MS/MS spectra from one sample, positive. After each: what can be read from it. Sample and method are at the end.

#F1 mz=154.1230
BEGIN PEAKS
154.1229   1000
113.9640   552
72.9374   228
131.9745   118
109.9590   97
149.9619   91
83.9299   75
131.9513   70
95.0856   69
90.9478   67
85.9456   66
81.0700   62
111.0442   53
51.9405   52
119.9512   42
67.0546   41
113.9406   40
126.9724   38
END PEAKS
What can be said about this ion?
Likely inorganic or metal-containing ion. A better scan would help confirm this. Confidence 0.78. It comes off at 1.5 min.

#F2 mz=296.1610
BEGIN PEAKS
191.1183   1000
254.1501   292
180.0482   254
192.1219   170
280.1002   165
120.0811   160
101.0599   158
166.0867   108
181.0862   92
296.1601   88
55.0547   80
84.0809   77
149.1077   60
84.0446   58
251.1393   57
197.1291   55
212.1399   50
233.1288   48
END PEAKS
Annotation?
Tentative composition C14H22N3O4+. Confidence 0.66. It comes off at 1.8 min.
Possible structures for C14H18N2O4 [M+NH4]+ (probability): 2-(2-acetamidopropanoylamino)-3-phenylpropanoic acid, CC(=O)NC(C)C(=O)NC(Cc1ccccc1)C(=O)O: 15%; something else: 85%
Peaks: m/z 55.0547 C4H7+; m/z 84.0446 C4H6NO+; m/z 84.0809 C5H10N+; m/z 101.0599 C5H9O2+; m/z 120.0811 C8H10N+; m/z 149.1077 C9H13N2+; m/z 166.0867 C9H12NO2+; m/z 181.0862 C10H13O3+; m/z 191.1183 C11H15N2O+; m/z 197.1291 C10H17N2O2+ (C4H5NO2 lost); m/z 212.1399 C10H18N3O2+ (C4H4O2 lost); m/z 233.1288 C13H17N2O2+ (CH5NO2 lost); m/z 251.1393 C13H19N2O3+ (CH3NO lost); m/z 254.1501 C12H20N3O3+ (C2H2O lost); m/z 296.1601 C14H22N3O4+ precursor

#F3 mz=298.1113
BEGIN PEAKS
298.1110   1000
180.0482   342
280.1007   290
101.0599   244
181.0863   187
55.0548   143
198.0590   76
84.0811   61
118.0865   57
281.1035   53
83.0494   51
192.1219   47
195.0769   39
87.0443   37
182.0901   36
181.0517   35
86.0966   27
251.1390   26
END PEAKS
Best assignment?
Tentative composition C14H20NO4S+. Confidence 0.76. It comes off at 1.8 min.
Peaks: m/z 55.0548 C4H7+; m/z 83.0494 C5H7O+; m/z 84.0811 C5H10N+; m/z 86.0966 C5H12N+; m/z 87.0443 C4H7O2+; m/z 101.0599 C5H9O2+; m/z 118.0865 C5H12NO2+; m/z 180.0482 C9H10NOS+; m/z 181.0863 C10H13O3+; m/z 198.0590 C9H12NO2S+; m/z 280.1007 C14H18NO3S+ (H2O lost); m/z 298.1110 C14H20NO4S+ precursor

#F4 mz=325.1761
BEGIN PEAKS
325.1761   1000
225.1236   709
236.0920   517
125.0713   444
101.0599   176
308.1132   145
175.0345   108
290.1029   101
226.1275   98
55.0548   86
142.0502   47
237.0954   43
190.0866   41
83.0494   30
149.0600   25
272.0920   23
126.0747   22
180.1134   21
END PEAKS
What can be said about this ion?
Low-mass fragments fit 142.0502 C6H8NO3+, 125.0713 C6H9N2O+, 101.0599 C5H9O2+, 55.0548 C4H7+. Ranked ion formulas (unconfirmed): C16H25N2O5+, score 0.28. It comes off at 1.5 min.

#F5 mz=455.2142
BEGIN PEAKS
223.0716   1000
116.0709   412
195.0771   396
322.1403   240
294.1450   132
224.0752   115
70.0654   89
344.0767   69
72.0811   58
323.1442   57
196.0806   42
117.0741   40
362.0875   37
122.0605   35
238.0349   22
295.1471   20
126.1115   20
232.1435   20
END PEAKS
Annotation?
Tentative composition C20H31N4O8+. This ion alone may not settle the call. Confidence 0.56. It comes off at 1.8 min.
Peaks: m/z 70.0654 C4H8N+; m/z 72.0811 C4H10N+; m/z 116.0709 C5H10NO2+; m/z 195.0771 C9H11N2O3+; m/z 223.0716 C10H11N2O4+; m/z 294.1450 C14H20N3O4+; m/z 322.1403 C15H20N3O5+

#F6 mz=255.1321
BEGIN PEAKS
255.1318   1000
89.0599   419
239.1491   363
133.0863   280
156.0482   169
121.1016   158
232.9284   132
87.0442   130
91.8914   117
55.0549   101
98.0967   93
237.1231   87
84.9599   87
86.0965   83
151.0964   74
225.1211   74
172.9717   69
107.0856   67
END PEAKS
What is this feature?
Likely formula C10H20N2O4 ([M+Na]+, ion C10H20N2NaO4+). Likely class: Carboxylic acids and derivatives. A better scan would help confirm this. Confidence 0.77. It comes off at 1.8 min.
Peaks: m/z 55.0549 C4H7+; m/z 86.0965 C5H12N+; m/z 87.0442 C4H7O2+; m/z 89.0599 C4H9O2+; m/z 98.0967 C6H12N+; m/z 107.0856 C8H11+; m/z 121.1016 C9H13+; m/z 133.0863 C6H13O3+; m/z 151.0964 C6H15O4+; m/z 225.1211 C9H18N2NaO3+ (CH2O lost); m/z 255.1318 C10H20N2NaO4+ precursor

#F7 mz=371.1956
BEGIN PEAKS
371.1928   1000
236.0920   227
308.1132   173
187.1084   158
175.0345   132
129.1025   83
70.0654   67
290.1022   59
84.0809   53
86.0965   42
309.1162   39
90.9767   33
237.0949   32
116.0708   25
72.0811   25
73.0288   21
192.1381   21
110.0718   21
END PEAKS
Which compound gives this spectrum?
Low-mass fragments fit 129.1025 C6H13N2O+, 116.0708 C5H10NO2+, 110.0718 C5H8N3+, 86.0965 C5H12N+, 84.0809 C5H10N+, 73.0288 C3H5O2+, 72.0811 C4H10N+, 70.0654 C4H8N+. Possible markers: 86.0965 (leucine or isoleucine immonium), 84.0809 (lysine or pipecolate immonium), 70.0654 (proline immonium). It comes off at 1.5 min.

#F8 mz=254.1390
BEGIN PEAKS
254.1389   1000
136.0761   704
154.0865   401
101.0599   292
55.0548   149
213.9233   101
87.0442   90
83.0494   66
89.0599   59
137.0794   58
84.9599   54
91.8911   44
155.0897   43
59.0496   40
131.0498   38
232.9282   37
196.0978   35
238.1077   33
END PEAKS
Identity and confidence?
Likely formula C13H19NO4 ([M+H]+, ion C13H20NO4+). Confidence 0.71. It comes off at 1.6 min.
Peaks: m/z 55.0548 C4H7+; m/z 59.0496 C3H7O+; m/z 83.0494 C5H7O+; m/z 87.0442 C4H7O2+; m/z 89.0599 C4H9O2+; m/z 101.0599 C5H9O2+; m/z 131.0498 C9H7O+; m/z 136.0761 C8H10NO+; m/z 154.0865 C8H12NO2+; m/z 196.0978 C10H14NO3+ (C3H6O lost); m/z 238.1077 C12H16NO4+ (CH4 lost); m/z 254.1389 C13H20NO4+ precursor

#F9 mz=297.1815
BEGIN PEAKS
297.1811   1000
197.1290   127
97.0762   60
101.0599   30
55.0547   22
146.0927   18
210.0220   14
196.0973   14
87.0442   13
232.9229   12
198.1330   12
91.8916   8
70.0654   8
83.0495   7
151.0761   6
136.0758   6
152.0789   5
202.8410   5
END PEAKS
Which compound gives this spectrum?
Tentative composition C15H25N2O4+. Confidence 0.81. It comes off at 1.7 min.
Peaks: m/z 55.0547 C4H7+; m/z 70.0654 C4H8N+; m/z 83.0495 C5H7O+; m/z 87.0442 C4H7O2+; m/z 97.0762 C5H9N2+; m/z 101.0599 C5H9O2+; m/z 136.0758 C8H10NO+; m/z 151.0761 C9H11O2+; m/z 196.0973 C10H14NO3+; m/z 197.1290 C10H17N2O2+; m/z 297.1811 C15H25N2O4+ precursor

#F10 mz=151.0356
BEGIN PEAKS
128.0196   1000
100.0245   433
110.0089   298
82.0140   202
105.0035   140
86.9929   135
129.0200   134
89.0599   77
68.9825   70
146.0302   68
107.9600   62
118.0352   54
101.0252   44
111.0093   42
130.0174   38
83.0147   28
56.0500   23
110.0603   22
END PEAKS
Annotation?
Probably not a sample metabolite as such: magnesium adduct ion, MgC5H7N2O2+. Confidence 0.79. It comes off at 1.4 min.

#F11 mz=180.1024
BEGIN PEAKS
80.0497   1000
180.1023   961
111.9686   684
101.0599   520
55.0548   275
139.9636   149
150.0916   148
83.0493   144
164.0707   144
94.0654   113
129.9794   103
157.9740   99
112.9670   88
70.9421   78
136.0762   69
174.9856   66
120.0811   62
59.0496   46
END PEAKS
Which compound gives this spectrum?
Tentative composition C10H14NO2+. Confidence 0.85. It comes off at 1.9 min.
Possible structures for C10H14NO2 [M]+ (probability): carboxybutylpyridinium, O=C(O)CCCC[n+]1ccccc1: 14%; something else: 86%
Peaks: m/z 55.0548 C4H7+; m/z 59.0496 C3H7O+; m/z 80.0497 C5H6N+; m/z 83.0493 C5H7O+ (C5H7NO lost); m/z 94.0654 C6H8N+ (C4H6O2 lost); m/z 101.0599 C5H9O2+ (C5H5N lost); m/z 120.0811 C8H10N+ (C2H4O2 lost); m/z 136.0762 C8H10NO+ (C2H4O lost); m/z 150.0916 C9H12NO+ (CH2O lost); m/z 164.0707 C9H10NO2+ (CH4 lost); m/z 180.1023 C10H14NO2+ precursor

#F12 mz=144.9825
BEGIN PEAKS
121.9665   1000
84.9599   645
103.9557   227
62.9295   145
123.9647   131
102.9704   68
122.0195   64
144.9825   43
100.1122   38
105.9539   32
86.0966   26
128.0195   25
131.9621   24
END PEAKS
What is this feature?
Likely inorganic or metal-containing ion. Confidence 0.80. It comes off at 1.5 min.

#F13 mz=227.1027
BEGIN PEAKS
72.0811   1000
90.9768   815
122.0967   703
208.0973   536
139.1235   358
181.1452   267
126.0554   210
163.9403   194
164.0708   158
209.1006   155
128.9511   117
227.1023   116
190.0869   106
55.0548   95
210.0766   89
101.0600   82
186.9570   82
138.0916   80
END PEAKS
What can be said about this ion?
Likely formula C10H14N2O4 ([M+H]+, ion C10H15N2O4+). Confidence 0.82. It comes off at 1.6 min.
Possible structures for C10H14N2O4 [M+H]+ (probability): Porphobilinogen, NCc1[nH]cc(CCC(=O)O)c1CC(=O)O: 26%; CCNCCOc1ccc([N+](=O)[O-])c(O)c1 (in silico): 3%; something else: 71%
Peaks: m/z 55.0548 C4H7+; m/z 72.0811 C4H10N+; m/z 101.0600 C5H9O2+; m/z 122.0967 C8H12N+; m/z 126.0554 C6H8NO2+; m/z 138.0916 C8H12NO+ (C2H3NO3 lost); m/z 139.1235 C8H15N2+ (C2O4 lost); m/z 164.0708 C9H10NO2+ (CH5NO2 lost); m/z 210.0766 C10H12NO4+ (NH3 lost); m/z 227.1023 C10H15N2O4+ precursor

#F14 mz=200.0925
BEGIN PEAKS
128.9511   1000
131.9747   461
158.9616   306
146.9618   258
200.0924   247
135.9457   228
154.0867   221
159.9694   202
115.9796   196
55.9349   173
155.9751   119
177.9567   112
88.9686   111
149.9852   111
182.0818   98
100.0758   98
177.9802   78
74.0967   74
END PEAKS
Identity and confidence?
Tentative composition C9H14NO4+. A better scan would help confirm this. Some main peaks are unassigned, so the spectrum may be mixed. It comes off at 1.7 min.

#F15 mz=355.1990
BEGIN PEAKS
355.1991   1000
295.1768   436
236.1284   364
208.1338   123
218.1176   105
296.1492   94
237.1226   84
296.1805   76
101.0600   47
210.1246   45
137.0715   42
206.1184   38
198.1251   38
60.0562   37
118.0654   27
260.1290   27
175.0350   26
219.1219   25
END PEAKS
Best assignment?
Ranked ion formulas (unconfirmed): C16H27N4O5+, score 0.56. Top candidate: [M+H]+ of C16H26N4O5. Under C16H27N4O5+: assigned ions: 296.1492 C15H22NO5+, 295.1768 C14H23N4O3+, 260.1290 C15H18NO3+, 236.1284 C13H18NO3+, 218.1176 C13H16NO2+, 210.1246 C10H16N3O2+, 208.1338 C12H18NO2+, 206.1184 C12H16NO2+, 175.0350 C5H7N2O5+, 137.0715 C7H9N2O+, 118.0654 C8H8N+, 101.0600 C5H9O2+. It comes off at 1.5 min.

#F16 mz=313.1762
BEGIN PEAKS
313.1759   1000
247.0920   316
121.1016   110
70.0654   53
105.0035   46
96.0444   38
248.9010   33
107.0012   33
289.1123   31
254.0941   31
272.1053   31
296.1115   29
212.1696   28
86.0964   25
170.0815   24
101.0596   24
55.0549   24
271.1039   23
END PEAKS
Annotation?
Tentative composition C15H25N2O5+. This ion alone may not settle the call. It comes off at 1.8 min.

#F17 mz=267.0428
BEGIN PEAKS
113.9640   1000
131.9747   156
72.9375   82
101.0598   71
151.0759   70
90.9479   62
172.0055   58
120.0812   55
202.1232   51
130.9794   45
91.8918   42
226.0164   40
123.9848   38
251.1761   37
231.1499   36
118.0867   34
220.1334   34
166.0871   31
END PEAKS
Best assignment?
Likely inorganic or metal-containing ion. Confidence 0.80. It comes off at 1.5 min.

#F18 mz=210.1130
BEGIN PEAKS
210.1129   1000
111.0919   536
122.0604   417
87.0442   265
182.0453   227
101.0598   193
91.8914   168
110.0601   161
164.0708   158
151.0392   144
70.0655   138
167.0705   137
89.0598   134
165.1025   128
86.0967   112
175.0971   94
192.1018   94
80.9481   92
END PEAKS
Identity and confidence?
Likely formula C11H15NO3 ([M+H]+, ion C11H16NO3+). Confidence 0.82. It comes off at 1.8 min.
Peaks: m/z 70.0655 C4H8N+; m/z 86.0967 C5H12N+; m/z 87.0442 C4H7O2+; m/z 101.0598 C5H9O2+; m/z 110.0601 C6H8NO+; m/z 122.0604 C7H8NO+ (C4H8O2 lost); m/z 151.0392 C8H7O3+ (C3H9N lost); m/z 164.0708 C9H10NO2+ (C2H6O lost); m/z 167.0705 C9H11O3+ (C2H5N lost); m/z 192.1018 C11H14NO2+ (H2O lost); m/z 210.1129 C11H16NO3+ precursor

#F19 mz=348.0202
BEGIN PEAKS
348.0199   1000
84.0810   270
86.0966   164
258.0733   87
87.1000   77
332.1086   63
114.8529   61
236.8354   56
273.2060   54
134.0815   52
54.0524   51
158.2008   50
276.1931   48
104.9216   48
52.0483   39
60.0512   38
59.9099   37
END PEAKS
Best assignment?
The ion is C11H11N5NaO3S2+. This ion alone may not settle the call. It comes off at 1.7 min.

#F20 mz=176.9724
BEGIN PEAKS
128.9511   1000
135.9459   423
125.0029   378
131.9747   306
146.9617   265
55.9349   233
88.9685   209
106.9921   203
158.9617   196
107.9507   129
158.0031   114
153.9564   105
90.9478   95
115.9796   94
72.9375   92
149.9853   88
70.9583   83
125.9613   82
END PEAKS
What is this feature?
Likely inorganic or metal-containing ion. Confidence 0.80. It comes off at 1.6 min.

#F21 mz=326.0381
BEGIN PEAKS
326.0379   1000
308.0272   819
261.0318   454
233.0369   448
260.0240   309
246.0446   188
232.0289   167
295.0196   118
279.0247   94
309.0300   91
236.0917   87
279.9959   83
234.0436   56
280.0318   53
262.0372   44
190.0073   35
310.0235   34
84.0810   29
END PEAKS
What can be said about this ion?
Likely Urothion, CSc1c(C(O)CO)sc2nc3nc(N)[nH]c(=O)c3nc12 (C11H11N5O3S2, [M+H]+). Confidence 0.76. It comes off at 1.7 min.
Possible structures for C11H11N5O3S2 [M+H]+ (probability): Urothion, CSc1c(C(O)CO)sc2nc3nc(N)[nH]c(=O)c3nc12: 76%; something else: 24%
Peaks: m/z 232.0289 C9H6N5OS+ (C2H6O2S lost); m/z 233.0369 C9H7N5OS+•; m/z 236.0917 C10H12N4O3+•; m/z 246.0446 C10H8N5OS+ (CH4O2S lost); m/z 260.0240 C10H6N5O2S+ (CH6OS lost); m/z 261.0318 C10H7N5O2S+•; m/z 279.0247 C10H9N5OS2+•; m/z 279.9959 C9H6N5O2S2+ (C2H6O lost); m/z 280.0318 C10H10N5OS2+ (CH2O2 lost); m/z 295.0196 C10H9N5O2S2+•; m/z 308.0272 C11H10N5O2S2+ (H2O lost); m/z 326.0379 C11H12N5O3S2+ precursor

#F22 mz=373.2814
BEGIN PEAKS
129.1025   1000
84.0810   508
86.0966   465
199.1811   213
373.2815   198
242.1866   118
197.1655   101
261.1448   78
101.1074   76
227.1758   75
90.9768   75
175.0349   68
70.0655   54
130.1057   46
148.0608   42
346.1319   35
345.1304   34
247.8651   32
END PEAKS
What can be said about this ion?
Likely formula C18H36N4O4 ([M+H]+, ion C18H37N4O4+). Likely class: Polypeptides. Confidence 0.99. It comes off at 1.6 min.
Possible structures for C18H36N4O4 [M+H]+ (probability): Lys-Leu-Leu, CC(C)CC(NC(=O)C(CC(C)C)NC(=O)C(N)CCCCN)C(=O)O: 8%; Lys-Leu-Ile, CCC(C)C(NC(=O)C(CC(C)C)NC(=O)C(N)CCCCN)C(=O)O: 4%; Lys-Ile-Leu, CCC(C)C(NC(=O)C(N)CCCCN)C(=O)NC(CC(C)C)C(=O)O: 4%; Lys-Ile-Ile, CCC(C)C(NC(=O)C(NC(=O)C(N)CCCCN)C(C)CC)C(=O)O: 4%; something else: 80%
Peaks: m/z 70.0655 C4H8N+; m/z 84.0810 C5H10N+; m/z 86.0966 C5H12N+; m/z 101.1074 C5H13N2+; m/z 129.1025 C6H13N2O+; m/z 148.0608 C5H10NO4+; m/z 197.1655 C11H21N2O+; m/z 199.1811 C11H23N2O+; m/z 227.1758 C12H23N2O2+; m/z 242.1866 C12H24N3O2+; m/z 373.2815 C18H37N4O4+ precursor

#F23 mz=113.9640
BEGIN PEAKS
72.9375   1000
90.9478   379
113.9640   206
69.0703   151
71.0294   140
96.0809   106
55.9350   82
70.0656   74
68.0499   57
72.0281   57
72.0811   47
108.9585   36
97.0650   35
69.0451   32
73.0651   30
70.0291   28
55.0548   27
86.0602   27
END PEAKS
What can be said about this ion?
Probably not a sample metabolite as such: iron adduct ion, FeC2H4NO+. Confidence 0.97. It comes off at 1.7 min.

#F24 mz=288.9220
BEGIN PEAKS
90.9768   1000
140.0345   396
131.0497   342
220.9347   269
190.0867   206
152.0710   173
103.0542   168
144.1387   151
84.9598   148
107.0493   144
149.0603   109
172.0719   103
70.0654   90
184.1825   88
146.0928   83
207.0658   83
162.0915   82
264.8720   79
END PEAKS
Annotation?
Likely inorganic or metal-containing ion. A better scan would help confirm this. Confidence 0.78. It comes off at 1.6 min.

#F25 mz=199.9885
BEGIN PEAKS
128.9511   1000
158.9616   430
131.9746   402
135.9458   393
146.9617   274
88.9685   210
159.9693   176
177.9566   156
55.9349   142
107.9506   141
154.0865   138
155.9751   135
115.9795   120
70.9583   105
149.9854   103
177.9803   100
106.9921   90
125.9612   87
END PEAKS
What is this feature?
Likely inorganic or metal-containing ion. Confidence 0.80. It comes off at 1.6 min.

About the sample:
Species: Homo sapiens
Acquired on: Q Exactive
Preparation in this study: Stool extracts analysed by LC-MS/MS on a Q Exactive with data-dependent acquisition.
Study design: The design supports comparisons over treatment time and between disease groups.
Time: week 2
Material: feces
Clinical group: inflammatory bowel disease
Study: Untargeted Metabolomics Samples UCSD
MassIVE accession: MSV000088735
